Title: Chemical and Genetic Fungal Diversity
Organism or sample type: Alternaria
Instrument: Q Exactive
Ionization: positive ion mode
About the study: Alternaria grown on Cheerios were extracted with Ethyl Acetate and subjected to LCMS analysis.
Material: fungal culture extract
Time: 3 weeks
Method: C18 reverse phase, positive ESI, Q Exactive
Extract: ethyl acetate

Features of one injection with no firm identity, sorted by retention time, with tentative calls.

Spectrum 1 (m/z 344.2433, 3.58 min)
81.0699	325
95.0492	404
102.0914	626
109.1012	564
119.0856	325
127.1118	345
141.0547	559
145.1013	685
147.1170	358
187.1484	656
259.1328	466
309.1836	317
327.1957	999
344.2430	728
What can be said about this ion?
Ion C18H34NO5+, likely [M+H]+ of C18H33NO5; structure open. A better scan would help confirm this.
Peak assignments: 344.2430: C18H34NO5+ precursor | 187.1484: C14H19+ | 147.1170: C11H15+ | 145.1013: C11H13+ | 141.0547: C7H9O3+ | 127.1118: C8H15O+ | 119.0856: C9H11+ | 109.1012: C8H13+ | 102.0914: C5H12NO+ | 95.0492: C6H7O+ | 81.0699: C6H9+

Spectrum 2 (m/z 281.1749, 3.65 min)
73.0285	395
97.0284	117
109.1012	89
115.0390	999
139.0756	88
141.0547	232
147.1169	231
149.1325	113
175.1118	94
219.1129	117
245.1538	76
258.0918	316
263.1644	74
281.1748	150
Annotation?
Ion C16H25O4+, likely [M+H]+ of C16H24O4; structure open.
Peak assignments: 281.1748: C16H25O4+ precursor | 263.1644: C16H23O3+ (loss of H2O) | 245.1538: C16H21O2+ (loss of 2 H2O) | 175.1118: C12H15O+ | 149.1325: C11H17+ | 147.1169: C11H15+ | 141.0547: C7H9O3+ | 139.0756: C8H11O2+ | 115.0390: C5H7O3+ | 109.1012: C8H13+ | 97.0284: C5H5O2+ | 73.0285: C3H5O2+

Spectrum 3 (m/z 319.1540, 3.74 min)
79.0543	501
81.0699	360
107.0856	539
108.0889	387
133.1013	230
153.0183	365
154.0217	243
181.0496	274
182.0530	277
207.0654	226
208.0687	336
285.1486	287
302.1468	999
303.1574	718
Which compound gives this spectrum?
Ion C18H23O5+, likely [M+H]+ of C18H22O5; structure open.

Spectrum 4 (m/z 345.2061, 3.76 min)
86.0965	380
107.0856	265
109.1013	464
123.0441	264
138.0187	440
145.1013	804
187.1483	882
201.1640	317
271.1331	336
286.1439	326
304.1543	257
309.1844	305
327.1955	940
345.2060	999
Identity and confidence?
Precursor loses H2O to 327.1955, 2 H2O to 309.1844. Small ions: 145.1013 C11H13+, 123.0441 C7H7O2+, 109.1013 C8H13+, 107.0856 C8H11+, 86.0965 C5H12N+.

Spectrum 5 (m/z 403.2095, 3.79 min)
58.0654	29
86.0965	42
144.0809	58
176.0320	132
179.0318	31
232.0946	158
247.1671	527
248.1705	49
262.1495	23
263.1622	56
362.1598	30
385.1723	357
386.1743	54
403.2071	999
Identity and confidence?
Ion C21H32NaO6+, likely [M+Na]+ of C21H32O6; structure open. A better scan would help confirm this.
Peak assignments: 403.2071: C21H32NaO6+ precursor | 263.1622: C14H24NaO3+ | 247.1671: C14H24NaO2+ | 179.0318: C7H8NaO4+

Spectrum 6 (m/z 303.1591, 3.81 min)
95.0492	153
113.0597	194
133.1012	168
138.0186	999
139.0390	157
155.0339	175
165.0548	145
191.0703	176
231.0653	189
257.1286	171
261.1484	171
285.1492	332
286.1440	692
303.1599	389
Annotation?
Ion formula C18H23O4+; adduct and structure open.
Peak assignments: 303.1599: C18H23O4+ precursor | 285.1492: C18H21O3+ (loss of H2O) | 261.1484: C16H21O3+ (loss of C2H2O) | 231.0653: C13H11O4+ (loss of C5H12) | 191.0703: C11H11O3+ | 165.0548: C9H9O3+ | 155.0339: C7H7O4+ | 139.0390: C7H7O3+ | 133.1012: C10H13+ | 113.0597: C6H9O2+ | 95.0492: C6H7O+

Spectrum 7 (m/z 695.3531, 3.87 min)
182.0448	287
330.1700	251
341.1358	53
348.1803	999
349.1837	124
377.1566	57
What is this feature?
Ion formula probably C38H51N2O10+.
Peak assignments: 377.1566: C15H25N2O9+ | 348.1803: C19H26NO5+ | 330.1700: C19H24NO4+ | 182.0448: C8H8NO4+

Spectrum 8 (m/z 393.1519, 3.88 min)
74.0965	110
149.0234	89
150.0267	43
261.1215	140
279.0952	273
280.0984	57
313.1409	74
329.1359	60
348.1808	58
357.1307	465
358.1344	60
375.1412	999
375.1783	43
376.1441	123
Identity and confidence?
Ion formula probably C18H26NaO8+. This ion alone may not settle the call.
Peak assignments: 375.1412: C18H24NaO7+ (loss of H2O) | 329.1359: C17H22NaO5+ (loss of CH2O2 + H2O) | 313.1409: C17H22NaO4+ (loss of CH4O4) | 149.0234: C8H5O3+

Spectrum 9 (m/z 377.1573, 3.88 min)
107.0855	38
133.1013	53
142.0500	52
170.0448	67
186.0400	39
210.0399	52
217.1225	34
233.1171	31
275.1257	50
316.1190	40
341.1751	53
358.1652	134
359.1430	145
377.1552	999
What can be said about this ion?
Ion formula C18H26NaO7+; adduct and structure open. A better scan would help confirm this.

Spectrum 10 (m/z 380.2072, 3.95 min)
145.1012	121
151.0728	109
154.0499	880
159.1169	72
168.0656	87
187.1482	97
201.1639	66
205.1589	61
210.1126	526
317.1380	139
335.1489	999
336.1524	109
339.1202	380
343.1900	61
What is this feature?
Ion formula probably C20H30NO6+. A better scan would help confirm this.
Peak assignments: 335.1489: C18H23O6+ (loss of C2H7N) | 317.1380: C18H21O5+ (loss of C2H9NO) | 210.1126: C11H16NO3+ | 205.1589: C14H21O+ | 201.1639: C15H21+ | 187.1482: C14H19+ | 168.0656: C8H10NO3+ | 159.1169: C12H15+ | 154.0499: C7H8NO3+ | 145.1012: C11H13+

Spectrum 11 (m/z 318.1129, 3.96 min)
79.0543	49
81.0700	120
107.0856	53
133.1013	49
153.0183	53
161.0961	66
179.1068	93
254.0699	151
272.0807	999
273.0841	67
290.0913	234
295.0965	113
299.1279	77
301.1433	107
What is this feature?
Small ions: 107.0856 C8H11+, 81.0700 C6H9+.

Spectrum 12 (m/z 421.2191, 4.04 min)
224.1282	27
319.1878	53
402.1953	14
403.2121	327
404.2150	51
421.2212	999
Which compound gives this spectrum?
Ion formula probably C21H34NaO7+. A better scan would help confirm this.

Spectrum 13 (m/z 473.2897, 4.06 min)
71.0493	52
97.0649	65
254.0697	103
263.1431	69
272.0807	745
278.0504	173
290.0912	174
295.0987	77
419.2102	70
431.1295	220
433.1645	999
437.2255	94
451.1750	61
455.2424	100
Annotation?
Ion formula C28H41O6+; adduct and structure open. A better scan would help confirm this. Some main peaks are unassigned, so the spectrum may be mixed.

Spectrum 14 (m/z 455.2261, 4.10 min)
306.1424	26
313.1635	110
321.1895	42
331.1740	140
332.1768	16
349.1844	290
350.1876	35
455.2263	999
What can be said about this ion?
Tentatively CC(C)CC1NC(=O)C(C)N(C)C(=O)CNC(=O)C(C(O)c2ccccc2)N(C)C1=O or a related isomer (C22H32N4O5, [M+Na]+).
Peak assignments: 455.2263: C22H32N4NaO5+ precursor | 349.1844: C15H26N4NaO4+ | 331.1740: C15H24N4NaO3+ | 321.1895: C14H26N4NaO3+ | 313.1635: C15H22N4NaO2+ | 306.1424: C13H21N3NaO4+
Structure candidates for C22H32N4O5 [M+Na]+, most likely first: CC(C)CC1NC(=O)C(C)N(C)C(=O)CNC(=O)C(C(O)c2ccccc2)N(C)C1=O 0.52 | none of these 0.48

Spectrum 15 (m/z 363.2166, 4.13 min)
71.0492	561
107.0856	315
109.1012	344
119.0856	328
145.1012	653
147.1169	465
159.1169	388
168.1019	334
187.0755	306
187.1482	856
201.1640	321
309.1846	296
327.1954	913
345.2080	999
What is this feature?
Ion C21H31O5+, likely [M+H]+ of C21H30O5; structure open.
Peak assignments: 327.1954: C21H27O3+ (loss of 2 H2O) | 309.1846: C21H25O2+ (loss of 3 H2O) | 201.1640: C15H21+ | 187.1482: C14H19+ | 187.0755: C12H11O2+ | 159.1169: C12H15+ | 147.1169: C11H15+ | 145.1012: C11H13+ | 119.0856: C9H11+ | 109.1012: C8H13+ | 107.0856: C8H11+ | 71.0492: C4H7O+

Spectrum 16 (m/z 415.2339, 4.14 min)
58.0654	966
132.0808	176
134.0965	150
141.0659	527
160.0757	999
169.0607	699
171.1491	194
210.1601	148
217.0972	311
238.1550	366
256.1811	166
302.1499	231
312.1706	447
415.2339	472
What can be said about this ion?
Tentatively Tentoxin, CC(C)CC1NC(=O)C(C)N(C)C(=O)CNC(=O)C(=Cc2ccccc2)N(C)C1=O or a related isomer (C22H30N4O4, [M+H]+).
Peak assignments: 415.2339: C22H31N4O4+ precursor | 312.1706: C18H22N3O2+ | 302.1499: C16H20N3O3+ | 256.1811: C16H22N3+ | 238.1550: C12H20N3O2+ | 217.0972: C12H13N2O2+ | 210.1601: C11H20N3O+ | 171.1491: C9H19N2O+ | 169.0607: C7H9N2O3+ | 160.0757: C10H10NO+ | 141.0659: C6H9N2O2+ | 134.0965: C9H12N+ | 132.0808: C9H10N+ | 58.0654: C3H8N+
Structure candidates for C22H30N4O4 [M+H]+, most likely first: Tentoxin, CC(C)CC1NC(=O)C(C)N(C)C(=O)CNC(=O)C(=Cc2ccccc2)N(C)C1=O 0.67 | none of these 0.33

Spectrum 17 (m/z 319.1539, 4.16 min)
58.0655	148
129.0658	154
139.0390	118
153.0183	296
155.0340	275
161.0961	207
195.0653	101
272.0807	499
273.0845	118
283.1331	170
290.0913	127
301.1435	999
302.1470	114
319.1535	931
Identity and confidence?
Ion C18H23O5+, likely [M+H]+ of C18H22O5; structure open.
Peak assignments: 319.1535: C18H23O5+ precursor | 301.1435: C18H21O4+ (loss of H2O) | 283.1331: C18H19O3+ (loss of 2 H2O) | 195.0653: C10H11O4+ | 161.0961: C11H13O+ | 155.0340: C7H7O4+ | 153.0183: C7H5O4+ | 139.0390: C7H7O3+
Structure candidates for C18H22O5 [M+H]+, most likely first: Zearalenone, CC1CCCC(=O)CCCC=Cc2cc(O)cc(O)c2C(=O)O1 0.10 | Nigrosporapyrone A, COc1cc(C2C(C)C=CC3C(O)CCCC32)oc(=O)c1C=O 0.05 | none of these 0.85

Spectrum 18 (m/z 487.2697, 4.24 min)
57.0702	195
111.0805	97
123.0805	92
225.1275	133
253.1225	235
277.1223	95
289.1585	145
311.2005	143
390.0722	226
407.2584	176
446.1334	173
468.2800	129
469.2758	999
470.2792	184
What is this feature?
Ion formula probably C28H39O7+. A better scan would help confirm this. Some main peaks are unassigned, so the spectrum may be mixed.

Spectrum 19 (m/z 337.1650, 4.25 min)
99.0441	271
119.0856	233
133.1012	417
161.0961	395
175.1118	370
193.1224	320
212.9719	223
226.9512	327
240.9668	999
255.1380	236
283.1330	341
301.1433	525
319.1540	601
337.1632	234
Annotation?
Ion C18H25O6+, likely [M+H]+ of C18H24O6; structure open.
Peak assignments: 337.1632: C18H25O6+ precursor | 319.1540: C18H23O5+ (loss of H2O) | 301.1433: C18H21O4+ (loss of 2 H2O) | 283.1330: C18H19O3+ (loss of 3 H2O) | 255.1380: C17H19O2+ (loss of CH6O4) | 193.1224: C12H17O2+ | 175.1118: C12H15O+ | 161.0961: C11H13O+ | 133.1012: C10H13+ | 119.0856: C9H11+ | 99.0441: C5H7O2+
Structure candidates for C18H24O6 [M+H]+, most likely first: Dihydrotetrodecamycin, CC1OC(=O)C2=C1OC1C(O)C3(O)CCCCC3C(C)(C2=O)C1C 0.05 | CC(CCC(=O)O)C1=CCC2(C)OC3=C(CC12)C(=O)C(O)CC3O (in silico) 0.03 | none of these 0.92

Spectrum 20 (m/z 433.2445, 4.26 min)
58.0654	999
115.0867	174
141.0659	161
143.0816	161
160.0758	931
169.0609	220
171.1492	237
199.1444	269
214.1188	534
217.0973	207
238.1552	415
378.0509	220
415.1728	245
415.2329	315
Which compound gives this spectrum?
Tentatively CC(C)CC1NC(=O)C(C)N(C)C(=O)CNC(=O)C(C(O)c2ccccc2)N(C)C1=O or a related isomer (C22H32N4O5, [M+H]+).
Peak assignments: 415.2329: C22H31N4O4+ (loss of H2O) | 238.1552: C12H20N3O2+ | 217.0973: C12H13N2O2+ | 214.1188: C9H16N3O3+ | 199.1444: C10H19N2O2+ | 171.1492: C9H19N2O+ | 169.0609: C7H9N2O3+ | 160.0758: C10H10NO+ | 143.0816: C6H11N2O2+ | 141.0659: C6H9N2O2+ | 115.0867: C5H11N2O+ | 58.0654: C3H8N+
Structure candidates for C22H32N4O5 [M+H]+, most likely first: CC(C)CC1NC(=O)C(C)N(C)C(=O)CNC(=O)C(C(O)c2ccccc2)N(C)C1=O 0.65 | none of these 0.35

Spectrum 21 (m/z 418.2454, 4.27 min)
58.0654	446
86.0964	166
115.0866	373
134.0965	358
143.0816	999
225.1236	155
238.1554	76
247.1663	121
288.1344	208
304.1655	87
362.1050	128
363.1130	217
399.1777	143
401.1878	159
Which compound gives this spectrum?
Ion C21H32N5O4+, likely [M+NH4]+ of C21H28N4O4; structure open.
Peak assignments: 304.1655: C16H22N3O3+ | 288.1344: C15H18N3O3+ | 247.1663: C11H23N2O4+ | 238.1554: C12H20N3O2+ | 225.1236: C11H17N2O3+ | 143.0816: C6H11N2O2+ | 134.0965: C9H12N+ | 115.0866: C5H11N2O+ | 86.0964: C5H12N+ | 58.0654: C3H8N+

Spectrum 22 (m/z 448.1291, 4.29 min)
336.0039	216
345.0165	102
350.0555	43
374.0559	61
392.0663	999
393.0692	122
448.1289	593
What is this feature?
Reads as metal adduct ion.

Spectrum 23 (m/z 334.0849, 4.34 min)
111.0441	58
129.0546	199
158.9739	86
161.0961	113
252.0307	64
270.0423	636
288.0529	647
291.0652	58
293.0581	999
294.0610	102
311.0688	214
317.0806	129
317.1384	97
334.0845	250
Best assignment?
Small ions: 129.0546 C6H9O3+, 111.0441 C6H7O2+.

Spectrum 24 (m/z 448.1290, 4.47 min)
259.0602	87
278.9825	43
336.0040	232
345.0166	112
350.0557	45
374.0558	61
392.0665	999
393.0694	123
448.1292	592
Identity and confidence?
Reads as metal adduct ion.

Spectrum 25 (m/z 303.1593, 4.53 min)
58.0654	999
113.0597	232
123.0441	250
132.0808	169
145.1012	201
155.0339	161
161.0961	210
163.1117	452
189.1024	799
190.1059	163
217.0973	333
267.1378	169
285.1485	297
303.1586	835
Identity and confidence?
Ion formula C18H23O4+; adduct and structure open. A better scan would help confirm this.

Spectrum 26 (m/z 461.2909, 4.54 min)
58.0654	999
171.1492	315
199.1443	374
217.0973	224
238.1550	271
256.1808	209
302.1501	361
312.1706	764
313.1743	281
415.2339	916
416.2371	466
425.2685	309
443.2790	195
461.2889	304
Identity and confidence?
Ion formula probably C27H41O6+. A better scan would help confirm this. Some main peaks are unassigned, so the spectrum may be mixed.

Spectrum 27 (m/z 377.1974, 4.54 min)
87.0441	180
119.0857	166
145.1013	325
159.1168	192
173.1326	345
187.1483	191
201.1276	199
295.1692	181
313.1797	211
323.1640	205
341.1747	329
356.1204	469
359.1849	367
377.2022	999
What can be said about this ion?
Small ions: 173.1326 C13H17+, 159.1168 C12H15+, 145.1013 C11H13+, 119.0857 C9H11+, 87.0441 C4H7O2+.

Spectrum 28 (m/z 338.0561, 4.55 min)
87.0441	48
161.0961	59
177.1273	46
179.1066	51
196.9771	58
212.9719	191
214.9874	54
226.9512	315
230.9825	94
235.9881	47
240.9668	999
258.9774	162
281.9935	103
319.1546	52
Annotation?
Reads as inorganic or metal-containing ion.

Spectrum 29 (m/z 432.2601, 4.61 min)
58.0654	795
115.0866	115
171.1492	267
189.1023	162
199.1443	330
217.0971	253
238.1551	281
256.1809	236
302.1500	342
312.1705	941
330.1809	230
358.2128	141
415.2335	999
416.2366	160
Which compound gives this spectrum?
Tentatively Tentoxin, CC(C)CC1NC(=O)C(C)N(C)C(=O)CNC(=O)C(=Cc2ccccc2)N(C)C1=O or a related isomer (C22H30N4O4, [M+NH4]+).
Peak assignments: 415.2335: C22H31N4O4+ (loss of NH3) | 358.2128: C20H28N3O3+ (loss of C2H6N2O) | 330.1809: C18H24N3O3+ | 312.1705: C18H22N3O2+ | 302.1500: C16H20N3O3+ | 256.1809: C16H22N3+ | 238.1551: C12H20N3O2+ | 217.0971: C12H13N2O2+ | 199.1443: C10H19N2O2+ | 189.1023: C11H13N2O+ | 171.1492: C9H19N2O+ | 115.0866: C5H11N2O+ | 58.0654: C3H8N+
Structure candidates for C22H30N4O4 [M+NH4]+, most likely first: Tentoxin, CC(C)CC1NC(=O)C(C)N(C)C(=O)CNC(=O)C(=Cc2ccccc2)N(C)C1=O 0.66 | none of these 0.34
